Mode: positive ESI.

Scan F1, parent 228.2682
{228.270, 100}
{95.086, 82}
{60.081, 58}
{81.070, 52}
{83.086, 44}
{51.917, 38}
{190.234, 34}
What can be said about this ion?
The ion is C15H34N+. The spectrum may be mixed. Observed at 0.3 min. Collision energy 50.

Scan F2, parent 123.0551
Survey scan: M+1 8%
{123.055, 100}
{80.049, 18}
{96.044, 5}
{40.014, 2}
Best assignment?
Losses from the precursor: HCN to 96.044, HNCO to 80.049. Tentatively Nicotinamide, NC(=O)c1cccnc1 or a related isomer (C6H6N2O, [M+H]+). (p = 0.53). Observed at 0.3 min. Collision energy 50.
Ranked candidates for C6H6N2O [M+H]+: Nicotinamide, NC(=O)c1cccnc1: 49% | Isonicotinamide, NC(=O)c1ccncc1: 20% | something else: 31%

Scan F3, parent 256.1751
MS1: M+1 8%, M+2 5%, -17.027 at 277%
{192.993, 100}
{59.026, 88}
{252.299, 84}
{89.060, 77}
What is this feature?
The ion is C10H26NO6+. This ion alone may not settle the call. Observed at 0.3 min. Collision energy 50.

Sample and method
Mass spectrometer: Thermo Orbitrap Exploris 240
Sample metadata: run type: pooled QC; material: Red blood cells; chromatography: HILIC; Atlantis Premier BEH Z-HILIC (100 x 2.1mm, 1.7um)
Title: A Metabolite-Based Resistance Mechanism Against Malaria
